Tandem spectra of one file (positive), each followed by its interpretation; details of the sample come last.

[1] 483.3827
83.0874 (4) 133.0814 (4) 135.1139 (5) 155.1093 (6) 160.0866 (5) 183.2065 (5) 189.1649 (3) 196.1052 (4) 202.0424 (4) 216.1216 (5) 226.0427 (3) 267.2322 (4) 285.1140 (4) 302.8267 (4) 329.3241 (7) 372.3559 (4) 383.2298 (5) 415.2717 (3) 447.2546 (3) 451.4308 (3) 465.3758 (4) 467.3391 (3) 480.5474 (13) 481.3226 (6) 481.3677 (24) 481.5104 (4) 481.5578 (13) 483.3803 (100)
Ion formula probably C32H51O3+. This scan alone may not settle the call. RT 8.3 min.

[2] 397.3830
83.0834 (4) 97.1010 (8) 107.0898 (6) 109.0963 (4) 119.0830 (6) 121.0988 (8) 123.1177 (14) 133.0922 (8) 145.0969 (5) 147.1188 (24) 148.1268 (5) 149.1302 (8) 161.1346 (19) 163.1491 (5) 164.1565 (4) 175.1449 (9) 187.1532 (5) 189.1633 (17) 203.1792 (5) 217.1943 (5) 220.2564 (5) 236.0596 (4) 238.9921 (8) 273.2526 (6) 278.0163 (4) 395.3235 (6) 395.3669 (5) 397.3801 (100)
Ion formula C29H49+; adduct and structure open. RT 8.3 min.

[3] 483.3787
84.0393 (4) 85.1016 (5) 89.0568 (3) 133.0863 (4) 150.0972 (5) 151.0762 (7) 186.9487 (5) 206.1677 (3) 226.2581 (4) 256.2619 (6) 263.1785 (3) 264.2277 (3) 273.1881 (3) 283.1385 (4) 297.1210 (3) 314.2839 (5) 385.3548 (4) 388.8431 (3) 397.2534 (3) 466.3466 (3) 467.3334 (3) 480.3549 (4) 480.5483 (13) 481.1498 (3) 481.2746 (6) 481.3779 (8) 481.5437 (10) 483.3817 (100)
By mass alone: 133.0863 C6H13O3+, 85.1016 C6H13+. RT 8.3 min.

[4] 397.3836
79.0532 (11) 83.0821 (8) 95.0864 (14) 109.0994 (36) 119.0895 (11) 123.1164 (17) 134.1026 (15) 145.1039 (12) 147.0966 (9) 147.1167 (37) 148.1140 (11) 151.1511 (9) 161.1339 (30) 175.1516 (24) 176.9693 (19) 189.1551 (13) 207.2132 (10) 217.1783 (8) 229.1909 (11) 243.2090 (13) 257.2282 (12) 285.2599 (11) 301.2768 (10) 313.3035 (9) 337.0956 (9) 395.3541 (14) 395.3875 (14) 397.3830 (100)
Ion formula probably C29H49+. RT 8.3 min.

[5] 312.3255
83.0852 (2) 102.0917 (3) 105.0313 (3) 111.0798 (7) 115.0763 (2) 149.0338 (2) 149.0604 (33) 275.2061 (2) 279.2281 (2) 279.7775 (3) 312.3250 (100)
Ion formula probably C20H42NO+. This scan alone may not settle the call. RT 8.3 min.

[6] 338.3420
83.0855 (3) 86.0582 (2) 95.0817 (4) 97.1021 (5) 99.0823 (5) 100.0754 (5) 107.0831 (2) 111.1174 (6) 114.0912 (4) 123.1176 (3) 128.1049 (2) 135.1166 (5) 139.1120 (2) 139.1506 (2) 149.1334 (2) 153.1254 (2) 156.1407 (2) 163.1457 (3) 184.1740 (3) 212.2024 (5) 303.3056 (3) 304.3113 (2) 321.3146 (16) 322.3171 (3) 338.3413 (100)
Ion formula C22H44NO+; adduct and structure open. This scan alone may not settle the call. RT 8.3 min.

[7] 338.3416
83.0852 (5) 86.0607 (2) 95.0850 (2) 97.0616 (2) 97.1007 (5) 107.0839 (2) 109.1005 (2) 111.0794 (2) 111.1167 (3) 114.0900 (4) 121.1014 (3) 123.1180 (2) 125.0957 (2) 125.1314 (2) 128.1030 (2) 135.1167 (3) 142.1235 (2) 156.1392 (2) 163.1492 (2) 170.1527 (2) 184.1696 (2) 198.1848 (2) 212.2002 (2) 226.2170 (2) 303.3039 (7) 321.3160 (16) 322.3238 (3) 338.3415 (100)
A weak lead: FA 22:1 amide, C22H43NO, [M+H]+. RT 8.3 min.
Peak formulas, by exact mass: m/z 338.3415 C22H44NO+ (precursor) | m/z 321.3160 C22H41O+ (NH3 lost) | m/z 303.3039 C22H39+ (H2O + NH3 lost) | m/z 226.2170 C14H28NO+ (C8H16 lost) | m/z 212.2002 C13H26NO+ (C9H18 lost) | m/z 198.1848 C12H24NO+ (C10H20 lost) | m/z 184.1696 C11H22NO+ (C11H22 lost) | m/z 170.1527 C10H20NO+ (C12H24 lost) | m/z 135.1167 C10H15+ | m/z 125.1314 C9H17+ | m/z 125.0957 C8H13O+ | m/z 121.1014 C9H13+ | m/z 111.1167 C8H15+ | m/z 111.0794 C7H11O+ | m/z 109.1005 C8H13+ | m/z 97.1007 C7H13+ | m/z 95.0850 C7H11+ | m/z 86.0607 C4H8NO+ | m/z 83.0852 C6H11+

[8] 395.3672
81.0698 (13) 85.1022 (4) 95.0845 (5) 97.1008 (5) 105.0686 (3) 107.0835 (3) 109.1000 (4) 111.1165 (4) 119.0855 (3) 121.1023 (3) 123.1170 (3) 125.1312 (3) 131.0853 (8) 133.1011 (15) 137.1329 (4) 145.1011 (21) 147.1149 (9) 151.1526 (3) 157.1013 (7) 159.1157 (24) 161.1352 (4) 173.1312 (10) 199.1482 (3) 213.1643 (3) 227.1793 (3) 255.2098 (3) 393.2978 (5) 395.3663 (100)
Ion formula probably C29H47+. Likely class: Steroids and steroid derivatives. RT 8.3 min.
Peak formulas, by exact mass: m/z 395.3663 C29H47+ (precursor) | m/z 255.2098 C19H27+ (C10H20 lost) | m/z 227.1793 C17H23+ (C12H24 lost) | m/z 213.1643 C16H21+ (C13H26 lost) | m/z 199.1482 C15H19+ (C14H28 lost) | m/z 173.1312 C13H17+ | m/z 159.1157 C12H15+ | m/z 157.1013 C12H13+ | m/z 145.1011 C11H13+ | m/z 137.1329 C10H17+ | m/z 133.1011 C10H13+ | m/z 131.0853 C10H11+ | m/z 125.1312 C9H17+ | m/z 123.1170 C9H15+ | m/z 119.0855 C9H11+ | m/z 111.1165 C8H15+ | m/z 109.1000 C8H13+ | m/z 105.0686 C8H9+ | m/z 97.1008 C7H13+ | m/z 95.0845 C7H11+ | m/z 81.0698 C6H9+
Chance of each structure: Ikshusterol, CCC(CCC(C)C1CCC2C3C(O)C=C4CC(O)CCC4(C)C3CCC12C)C(C)C as [M+H-2H2O]+: 19% | Stigmast-4-ene-3,6-diol, CCC(CCC(C)C1CCC2C3CC(O)C4=CC(O)CCC4(C)C3CCC12C)C(C)C as [M+H-2H2O]+: 4% | CCC(CCC(C)C1CCC2C3C=CC4=CC=CCC4(C)C3CCC12C)C(C)C as [M+H]+: 4% | none of these: 73%

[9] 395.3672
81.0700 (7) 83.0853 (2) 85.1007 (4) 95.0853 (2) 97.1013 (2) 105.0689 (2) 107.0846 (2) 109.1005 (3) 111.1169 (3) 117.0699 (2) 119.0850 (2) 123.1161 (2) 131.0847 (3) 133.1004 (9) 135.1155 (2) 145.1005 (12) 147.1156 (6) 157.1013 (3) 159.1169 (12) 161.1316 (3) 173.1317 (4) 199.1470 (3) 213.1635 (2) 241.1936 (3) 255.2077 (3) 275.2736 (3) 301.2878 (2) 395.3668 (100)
Ion formula probably C29H47+. RT 8.4 min.
Peak formulas, by exact mass: m/z 395.3668 C29H47+ (precursor) | m/z 301.2878 C22H37+ (C7H10 lost) | m/z 275.2736 C20H35+ (C9H12 lost) | m/z 241.1936 C18H25+ (C11H22 lost) | m/z 213.1635 C16H21+ (C13H26 lost) | m/z 199.1470 C15H19+ (C14H28 lost) | m/z 173.1317 C13H17+ | m/z 161.1316 C12H17+ | m/z 159.1169 C12H15+ | m/z 157.1013 C12H13+ | m/z 147.1156 C11H15+ | m/z 145.1005 C11H13+ | m/z 135.1155 C10H15+ | m/z 133.1004 C10H13+ | m/z 131.0847 C10H11+ | m/z 123.1161 C9H15+ | m/z 119.0850 C9H11+ | m/z 117.0699 C9H9+ | m/z 111.1169 C8H15+ | m/z 109.1005 C8H13+ | m/z 107.0846 C8H11+ | m/z 105.0689 C8H9+ | m/z 97.1013 C7H13+ | m/z 95.0853 C7H11+ | m/z 85.1007 C6H13+ | m/z 83.0853 C6H11+ | m/z 81.0700 C6H9+
Chance of each structure: Ikshusterol, CCC(CCC(C)C1CCC2C3C(O)C=C4CC(O)CCC4(C)C3CCC12C)C(C)C as [M+H-2H2O]+: 19% | Stigmast-4-ene-3,6-diol, CCC(CCC(C)C1CCC2C3CC(O)C4=CC(O)CCC4(C)C3CCC12C)C(C)C as [M+H-2H2O]+: 4% | CCC(CCC(C)C1CCC2C3C=CC4=CC=CCC4(C)C3CCC12C)C(C)C as [M+H]+: 4% | none of these: 73%

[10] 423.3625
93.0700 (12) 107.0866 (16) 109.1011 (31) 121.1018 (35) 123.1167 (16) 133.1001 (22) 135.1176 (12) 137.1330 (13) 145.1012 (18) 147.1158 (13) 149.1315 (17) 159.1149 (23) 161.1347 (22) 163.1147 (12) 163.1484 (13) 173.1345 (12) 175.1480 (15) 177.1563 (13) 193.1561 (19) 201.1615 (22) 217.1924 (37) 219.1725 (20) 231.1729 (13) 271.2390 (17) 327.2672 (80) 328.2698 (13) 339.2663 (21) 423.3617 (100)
Ion C30H47O+, likely [M+H]+ of C30H46O; structure open. RT 8.4 min.
Peak formulas, by exact mass: m/z 423.3617 C30H47O+ (precursor) | m/z 339.2663 C24H35O+ (C6H12 lost) | m/z 327.2672 C23H35O+ (C7H12 lost) | m/z 231.1729 C16H23O+ (C14H24 lost) | m/z 219.1725 C15H23O+ | m/z 175.1480 C13H19+ | m/z 163.1484 C12H19+ | m/z 149.1315 C11H17+ | m/z 147.1158 C11H15+ | m/z 145.1012 C11H13+ | m/z 137.1330 C10H17+ | m/z 133.1001 C10H13+ | m/z 123.1167 C9H15+ | m/z 121.1018 C9H13+ | m/z 109.1011 C8H13+ | m/z 93.0700 C7H9+

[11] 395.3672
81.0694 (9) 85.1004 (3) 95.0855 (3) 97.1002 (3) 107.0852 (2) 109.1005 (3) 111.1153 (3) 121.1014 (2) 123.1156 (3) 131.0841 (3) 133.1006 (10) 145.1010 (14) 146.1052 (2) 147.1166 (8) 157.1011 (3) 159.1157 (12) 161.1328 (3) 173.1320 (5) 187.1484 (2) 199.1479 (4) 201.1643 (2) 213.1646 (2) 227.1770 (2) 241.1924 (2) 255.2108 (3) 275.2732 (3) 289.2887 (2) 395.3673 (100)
Ion formula probably C29H47+. RT 8.4 min.
Peak formulas, by exact mass: m/z 395.3673 C29H47+ (precursor) | m/z 289.2887 C21H37+ (C8H10 lost) | m/z 275.2732 C20H35+ (C9H12 lost) | m/z 255.2108 C19H27+ (C10H20 lost) | m/z 201.1643 C15H21+ (C14H26 lost) | m/z 199.1479 C15H19+ (C14H28 lost) | m/z 187.1484 C14H19+ | m/z 173.1320 C13H17+ | m/z 161.1328 C12H17+ | m/z 159.1157 C12H15+ | m/z 157.1011 C12H13+ | m/z 147.1166 C11H15+ | m/z 145.1010 C11H13+ | m/z 133.1006 C10H13+ | m/z 123.1156 C9H15+ | m/z 121.1014 C9H13+ | m/z 109.1005 C8H13+ | m/z 107.0852 C8H11+ | m/z 97.1002 C7H13+ | m/z 95.0855 C7H11+ | m/z 85.1004 C6H13+ | m/z 81.0694 C6H9+
Chance of each structure: Ikshusterol, CCC(CCC(C)C1CCC2C3C(O)C=C4CC(O)CCC4(C)C3CCC12C)C(C)C as [M+H-2H2O]+: 19% | Stigmast-4-ene-3,6-diol, CCC(CCC(C)C1CCC2C3CC(O)C4=CC(O)CCC4(C)C3CCC12C)C(C)C as [M+H-2H2O]+: 4% | CCC(CCC(C)C1CCC2C3C=CC4=CC=CCC4(C)C3CCC12C)C(C)C as [M+H]+: 4% | none of these: 73%

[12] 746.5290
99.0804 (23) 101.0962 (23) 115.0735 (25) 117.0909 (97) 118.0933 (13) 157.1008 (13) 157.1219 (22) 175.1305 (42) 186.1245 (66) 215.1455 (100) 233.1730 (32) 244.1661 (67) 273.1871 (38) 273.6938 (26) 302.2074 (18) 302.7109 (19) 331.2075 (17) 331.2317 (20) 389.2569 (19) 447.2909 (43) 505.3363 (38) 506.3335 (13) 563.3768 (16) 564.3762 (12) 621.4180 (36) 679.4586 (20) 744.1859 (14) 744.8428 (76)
By mass alone: 157.1008 C12H13+, 117.0909 C6H13O2+, 101.0962 C6H13O+, 99.0804 C6H11O+. RT 8.4 min.

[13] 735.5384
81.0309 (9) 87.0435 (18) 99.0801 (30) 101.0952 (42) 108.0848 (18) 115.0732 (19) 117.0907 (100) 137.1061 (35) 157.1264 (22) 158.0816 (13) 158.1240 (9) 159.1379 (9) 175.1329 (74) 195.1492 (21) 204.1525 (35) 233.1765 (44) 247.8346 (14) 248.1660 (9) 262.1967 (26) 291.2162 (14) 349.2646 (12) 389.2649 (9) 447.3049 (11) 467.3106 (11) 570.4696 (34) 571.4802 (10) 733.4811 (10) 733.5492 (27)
By mass alone: 159.1379 C9H19O2+, 158.0816 C7H12NO3+, 137.1061 C8H13N2+, 87.0435 C4H7O2+. RT 8.4 min.

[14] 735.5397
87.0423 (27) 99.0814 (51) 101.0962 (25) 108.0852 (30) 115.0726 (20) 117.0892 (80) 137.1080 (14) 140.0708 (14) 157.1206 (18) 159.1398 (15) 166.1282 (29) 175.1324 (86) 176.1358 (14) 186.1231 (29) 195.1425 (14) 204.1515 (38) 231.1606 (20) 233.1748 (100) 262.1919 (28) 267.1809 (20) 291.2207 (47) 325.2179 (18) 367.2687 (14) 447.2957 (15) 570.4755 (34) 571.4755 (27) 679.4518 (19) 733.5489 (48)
By mass alone: 140.0708 C7H10NO2+, 101.0962 C6H13O+. RT 8.4 min.

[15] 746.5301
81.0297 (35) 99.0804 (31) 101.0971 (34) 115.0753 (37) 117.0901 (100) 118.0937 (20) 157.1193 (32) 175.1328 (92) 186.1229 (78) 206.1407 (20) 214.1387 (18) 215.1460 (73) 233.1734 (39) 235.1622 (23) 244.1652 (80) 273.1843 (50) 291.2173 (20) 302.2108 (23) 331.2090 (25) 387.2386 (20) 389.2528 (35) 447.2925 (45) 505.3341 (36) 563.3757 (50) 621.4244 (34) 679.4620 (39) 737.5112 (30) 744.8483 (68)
By mass alone: 115.0753 C6H11O2+, 99.0804 C6H11O+. RT 8.4 min.

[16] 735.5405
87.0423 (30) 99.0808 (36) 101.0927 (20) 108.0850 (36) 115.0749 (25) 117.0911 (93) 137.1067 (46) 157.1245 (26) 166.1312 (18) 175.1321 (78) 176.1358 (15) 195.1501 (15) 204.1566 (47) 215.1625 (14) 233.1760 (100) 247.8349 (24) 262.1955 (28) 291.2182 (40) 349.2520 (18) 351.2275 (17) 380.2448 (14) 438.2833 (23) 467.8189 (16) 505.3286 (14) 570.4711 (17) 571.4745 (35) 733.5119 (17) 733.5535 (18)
By mass alone: 137.1067 C8H13N2+, 117.0911 C6H13O2+, 99.0808 C6H11O+. RT 8.4 min.

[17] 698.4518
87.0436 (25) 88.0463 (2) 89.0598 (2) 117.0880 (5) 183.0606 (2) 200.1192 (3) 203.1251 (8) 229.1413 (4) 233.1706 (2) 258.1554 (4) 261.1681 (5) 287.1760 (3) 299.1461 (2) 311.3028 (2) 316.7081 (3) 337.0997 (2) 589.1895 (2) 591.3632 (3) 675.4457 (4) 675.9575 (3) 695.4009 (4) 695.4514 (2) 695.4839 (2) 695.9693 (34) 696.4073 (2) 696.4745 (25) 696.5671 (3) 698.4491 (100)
By mass alone: 89.0598 C4H9O2+, 87.0436 C4H7O2+. RT 8.5 min.

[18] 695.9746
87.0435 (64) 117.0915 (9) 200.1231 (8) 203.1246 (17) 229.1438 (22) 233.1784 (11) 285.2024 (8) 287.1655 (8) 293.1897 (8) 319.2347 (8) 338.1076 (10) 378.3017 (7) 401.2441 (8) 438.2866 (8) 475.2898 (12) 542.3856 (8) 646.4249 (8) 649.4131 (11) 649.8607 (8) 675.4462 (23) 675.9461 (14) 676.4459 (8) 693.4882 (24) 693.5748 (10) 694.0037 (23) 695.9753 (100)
By mass alone: 117.0915 C6H13O2+, 87.0435 C4H7O2+. RT 8.5 min.

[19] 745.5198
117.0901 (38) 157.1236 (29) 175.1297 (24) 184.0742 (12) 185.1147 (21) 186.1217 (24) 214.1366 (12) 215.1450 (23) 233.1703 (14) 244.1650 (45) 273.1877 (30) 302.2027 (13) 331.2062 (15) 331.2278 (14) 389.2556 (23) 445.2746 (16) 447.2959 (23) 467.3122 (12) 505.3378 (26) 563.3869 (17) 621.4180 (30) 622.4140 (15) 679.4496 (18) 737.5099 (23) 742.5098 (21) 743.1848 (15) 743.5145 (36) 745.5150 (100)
No annotation. RT 8.5 min.

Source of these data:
Organism: Homo sapiens
Instrument: maXis
Preparation in this study: Fecal extraction by standard SOP; Dionex UHPLC with Kinetex C18 column (50x2.1 mm), water/acetonitrile with 0.1% formic acid gradient, 13 min; Bruker maXis Impact HD qTOF, m/z 80-2000, data-dependent MS/MS.
Material: feces
Study: Danone fermentation study
Accession: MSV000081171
